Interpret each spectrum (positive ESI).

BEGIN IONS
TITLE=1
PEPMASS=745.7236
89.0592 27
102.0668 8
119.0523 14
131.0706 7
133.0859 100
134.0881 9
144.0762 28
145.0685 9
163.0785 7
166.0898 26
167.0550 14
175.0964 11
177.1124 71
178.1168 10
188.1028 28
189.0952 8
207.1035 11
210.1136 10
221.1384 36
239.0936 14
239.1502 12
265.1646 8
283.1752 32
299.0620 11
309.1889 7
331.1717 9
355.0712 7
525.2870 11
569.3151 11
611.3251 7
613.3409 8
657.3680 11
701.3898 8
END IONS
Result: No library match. Formula: undetermined. Low-mass fragments fit 144.0762 C5H10N3O2+, 131.0706 C6H11O3+, 89.0592 C4H9O2+. Possible markers: 89.0592 (polyethylene glycol unit). RT 8.8 min.

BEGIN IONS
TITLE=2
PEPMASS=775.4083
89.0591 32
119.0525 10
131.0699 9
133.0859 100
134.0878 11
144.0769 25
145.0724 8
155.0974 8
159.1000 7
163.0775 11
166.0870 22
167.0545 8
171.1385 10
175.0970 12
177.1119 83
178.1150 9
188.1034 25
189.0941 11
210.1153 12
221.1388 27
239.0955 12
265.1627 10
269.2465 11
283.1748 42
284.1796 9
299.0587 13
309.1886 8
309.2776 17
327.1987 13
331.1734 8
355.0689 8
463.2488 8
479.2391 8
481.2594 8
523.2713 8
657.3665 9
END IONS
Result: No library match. Formula: undetermined. Low-mass fragments fit 171.1385 C10H19O2+, 89.0591 C4H9O2+. Possible markers: 89.0591 (polyethylene glycol unit). RT 8.8 min.

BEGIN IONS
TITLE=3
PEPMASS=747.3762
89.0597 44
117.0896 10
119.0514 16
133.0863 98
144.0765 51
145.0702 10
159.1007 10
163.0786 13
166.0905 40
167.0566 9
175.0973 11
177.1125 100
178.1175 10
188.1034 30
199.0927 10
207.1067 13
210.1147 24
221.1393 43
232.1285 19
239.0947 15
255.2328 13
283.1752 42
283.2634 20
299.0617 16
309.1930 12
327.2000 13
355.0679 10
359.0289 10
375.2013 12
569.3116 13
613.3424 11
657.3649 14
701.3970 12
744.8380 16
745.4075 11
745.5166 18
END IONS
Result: Ion formula probably C36H59O16+. This spectrum alone may not be enough to confirm it. RT 8.8 min.
Fragment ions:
89.0597 C4H9O2+
159.1007 C8H15O3+
175.0973 C8H15O4+
255.2328 C16H31O2+
283.1752 C12H27O7+
283.2634 C18H35O2+
327.2000 C14H31O8+
355.0679 C15H15O10+
375.2013 C18H31O8+
569.3116 C33H45O8+ loss of C3H14O8
613.3424 C28H53O14+ loss of C8H6O2

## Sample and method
Sample origin: Homo sapiens
Instrument: maXis
Method: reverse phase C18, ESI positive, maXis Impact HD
Time: lab visit
Extract: methanol 100%
Treatment: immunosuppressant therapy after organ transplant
Clinical group: transplant recipients, chronic illness
Material: hand skin swab
Side: Right
Dataset: ImmunosuppressantStudy Skin mzXML PUBLIC
